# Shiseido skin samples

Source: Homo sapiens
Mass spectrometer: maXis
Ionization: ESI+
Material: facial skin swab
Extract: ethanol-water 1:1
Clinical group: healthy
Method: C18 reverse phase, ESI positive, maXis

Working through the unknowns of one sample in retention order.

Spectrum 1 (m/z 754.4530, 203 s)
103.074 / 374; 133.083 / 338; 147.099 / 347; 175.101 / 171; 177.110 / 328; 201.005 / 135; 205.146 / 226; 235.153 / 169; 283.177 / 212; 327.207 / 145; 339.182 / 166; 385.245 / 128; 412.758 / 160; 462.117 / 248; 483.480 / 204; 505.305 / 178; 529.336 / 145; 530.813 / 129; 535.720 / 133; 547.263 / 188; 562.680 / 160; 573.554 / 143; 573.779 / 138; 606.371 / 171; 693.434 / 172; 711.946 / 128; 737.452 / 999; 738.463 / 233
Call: Not annotated.

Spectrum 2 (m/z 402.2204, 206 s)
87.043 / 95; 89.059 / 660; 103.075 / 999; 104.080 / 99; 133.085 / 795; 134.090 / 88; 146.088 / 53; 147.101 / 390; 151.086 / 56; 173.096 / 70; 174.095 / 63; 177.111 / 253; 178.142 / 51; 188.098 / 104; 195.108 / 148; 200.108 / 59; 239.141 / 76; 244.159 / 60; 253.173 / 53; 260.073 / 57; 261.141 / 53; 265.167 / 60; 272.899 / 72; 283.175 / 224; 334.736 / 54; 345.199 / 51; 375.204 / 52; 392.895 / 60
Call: Fragments with one fitting formula: 89.059 C4H9O2+, 87.043 C4H7O2+.

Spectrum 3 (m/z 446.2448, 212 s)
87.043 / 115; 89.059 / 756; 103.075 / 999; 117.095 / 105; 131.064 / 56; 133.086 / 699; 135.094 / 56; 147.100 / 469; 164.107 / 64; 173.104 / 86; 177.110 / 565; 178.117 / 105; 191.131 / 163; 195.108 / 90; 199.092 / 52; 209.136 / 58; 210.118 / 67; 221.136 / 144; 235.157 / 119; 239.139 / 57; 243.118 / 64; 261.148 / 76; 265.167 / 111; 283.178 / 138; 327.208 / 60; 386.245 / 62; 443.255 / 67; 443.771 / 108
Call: Fragments with one fitting formula: 89.059 C4H9O2+, 87.043 C4H7O2+.

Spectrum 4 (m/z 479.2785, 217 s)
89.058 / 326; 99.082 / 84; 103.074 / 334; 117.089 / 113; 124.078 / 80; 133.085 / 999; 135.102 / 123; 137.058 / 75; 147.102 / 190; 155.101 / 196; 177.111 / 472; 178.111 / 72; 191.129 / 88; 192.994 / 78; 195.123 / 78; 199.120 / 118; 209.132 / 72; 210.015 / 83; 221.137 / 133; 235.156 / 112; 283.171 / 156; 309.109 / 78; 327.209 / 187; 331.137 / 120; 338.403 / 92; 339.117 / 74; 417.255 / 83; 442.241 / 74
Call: Fragments with one fitting formula: 124.078 C7H10NO+, 99.082 C6H11O+, 89.058 C4H9O2+.

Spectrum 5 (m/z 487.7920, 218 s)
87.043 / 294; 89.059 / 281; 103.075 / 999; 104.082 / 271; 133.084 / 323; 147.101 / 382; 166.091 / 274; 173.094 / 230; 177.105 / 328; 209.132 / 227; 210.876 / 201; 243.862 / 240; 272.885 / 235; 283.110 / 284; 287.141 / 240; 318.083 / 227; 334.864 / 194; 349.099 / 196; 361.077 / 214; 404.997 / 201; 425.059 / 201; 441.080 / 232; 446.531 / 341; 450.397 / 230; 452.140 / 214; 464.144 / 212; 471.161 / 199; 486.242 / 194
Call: Fragments with one fitting formula: 104.082 C3H10N3O+, 89.059 C4H9O2+, 87.043 C4H7O2+.

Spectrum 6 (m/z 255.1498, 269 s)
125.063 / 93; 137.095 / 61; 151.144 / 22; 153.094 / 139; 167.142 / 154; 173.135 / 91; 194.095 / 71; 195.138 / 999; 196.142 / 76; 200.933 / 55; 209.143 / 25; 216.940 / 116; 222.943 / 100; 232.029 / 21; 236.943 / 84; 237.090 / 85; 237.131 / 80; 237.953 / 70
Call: Candidate ion formulas, none certain: C14H24O2P+ (28% of fragment height).

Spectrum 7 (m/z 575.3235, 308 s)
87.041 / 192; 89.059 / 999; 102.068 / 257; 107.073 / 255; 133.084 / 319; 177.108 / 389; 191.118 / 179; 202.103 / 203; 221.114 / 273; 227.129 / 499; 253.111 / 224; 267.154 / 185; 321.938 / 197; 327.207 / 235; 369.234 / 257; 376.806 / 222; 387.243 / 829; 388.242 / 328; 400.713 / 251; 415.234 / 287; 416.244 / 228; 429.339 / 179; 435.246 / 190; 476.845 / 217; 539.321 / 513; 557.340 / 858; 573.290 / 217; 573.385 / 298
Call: Fragments with one fitting formula: 89.059 C4H9O2+.

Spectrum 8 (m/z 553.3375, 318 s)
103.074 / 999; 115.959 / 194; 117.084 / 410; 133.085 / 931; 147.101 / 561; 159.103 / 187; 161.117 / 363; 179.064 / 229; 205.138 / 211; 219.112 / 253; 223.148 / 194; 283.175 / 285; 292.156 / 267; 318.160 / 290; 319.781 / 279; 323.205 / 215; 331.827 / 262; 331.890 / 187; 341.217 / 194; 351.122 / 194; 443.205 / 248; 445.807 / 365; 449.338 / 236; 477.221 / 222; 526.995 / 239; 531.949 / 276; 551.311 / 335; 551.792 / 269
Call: Not annotated.

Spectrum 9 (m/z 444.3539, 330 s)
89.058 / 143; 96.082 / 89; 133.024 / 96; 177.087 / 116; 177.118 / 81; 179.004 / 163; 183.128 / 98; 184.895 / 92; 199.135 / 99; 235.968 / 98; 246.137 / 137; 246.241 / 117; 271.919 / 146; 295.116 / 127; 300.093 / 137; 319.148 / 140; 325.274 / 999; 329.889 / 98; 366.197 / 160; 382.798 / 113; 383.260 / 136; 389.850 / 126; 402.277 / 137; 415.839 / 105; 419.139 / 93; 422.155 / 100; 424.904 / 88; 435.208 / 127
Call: Fragments with one fitting formula: 96.082 C6H10N+, 89.058 C4H9O2+.

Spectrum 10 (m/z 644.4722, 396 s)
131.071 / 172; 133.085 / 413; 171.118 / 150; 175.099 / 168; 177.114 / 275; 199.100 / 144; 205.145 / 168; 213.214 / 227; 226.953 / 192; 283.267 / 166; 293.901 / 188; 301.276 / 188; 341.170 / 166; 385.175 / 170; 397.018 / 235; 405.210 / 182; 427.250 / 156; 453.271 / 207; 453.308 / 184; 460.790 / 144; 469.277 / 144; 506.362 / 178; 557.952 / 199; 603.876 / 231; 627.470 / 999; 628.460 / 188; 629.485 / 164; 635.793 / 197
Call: Candidate ion formulas, none certain: C35H66NO9+ (53% of fragment height).

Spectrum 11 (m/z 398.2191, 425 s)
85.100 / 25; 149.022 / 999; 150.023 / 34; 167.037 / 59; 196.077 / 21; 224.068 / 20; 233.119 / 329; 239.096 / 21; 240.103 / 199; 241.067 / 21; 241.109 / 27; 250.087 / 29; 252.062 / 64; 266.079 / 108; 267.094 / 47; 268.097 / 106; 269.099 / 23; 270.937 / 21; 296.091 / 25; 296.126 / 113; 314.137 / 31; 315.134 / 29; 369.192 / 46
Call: No confident match or formula.

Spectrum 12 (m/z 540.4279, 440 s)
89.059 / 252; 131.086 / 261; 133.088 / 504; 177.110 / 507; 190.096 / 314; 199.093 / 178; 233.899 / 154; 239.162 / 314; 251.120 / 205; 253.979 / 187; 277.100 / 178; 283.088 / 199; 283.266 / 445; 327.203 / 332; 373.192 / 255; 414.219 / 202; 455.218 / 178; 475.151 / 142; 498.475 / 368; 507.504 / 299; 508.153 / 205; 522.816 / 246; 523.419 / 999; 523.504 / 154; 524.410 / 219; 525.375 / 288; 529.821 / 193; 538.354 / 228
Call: Ion formula probably C31H58NO6+.

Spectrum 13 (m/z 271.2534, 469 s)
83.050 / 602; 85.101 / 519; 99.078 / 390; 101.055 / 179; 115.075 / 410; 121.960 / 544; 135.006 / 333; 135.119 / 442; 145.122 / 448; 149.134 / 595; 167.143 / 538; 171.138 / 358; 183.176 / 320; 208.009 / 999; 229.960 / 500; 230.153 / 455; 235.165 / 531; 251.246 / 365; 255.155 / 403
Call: Mass differences fit HF to 251.246.

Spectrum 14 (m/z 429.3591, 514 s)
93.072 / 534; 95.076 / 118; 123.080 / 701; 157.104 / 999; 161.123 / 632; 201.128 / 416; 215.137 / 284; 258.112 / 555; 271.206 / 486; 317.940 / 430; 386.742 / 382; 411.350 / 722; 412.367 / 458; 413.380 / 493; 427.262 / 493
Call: Mass differences fit H2O to 411.350. Fragments with one fitting formula: 93.072 C7H9+.

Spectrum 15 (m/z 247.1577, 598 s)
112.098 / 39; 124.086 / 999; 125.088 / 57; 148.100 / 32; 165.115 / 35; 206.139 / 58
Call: Candidate ion formulas, none certain: C13H19N4O+ (71% of fragment height).
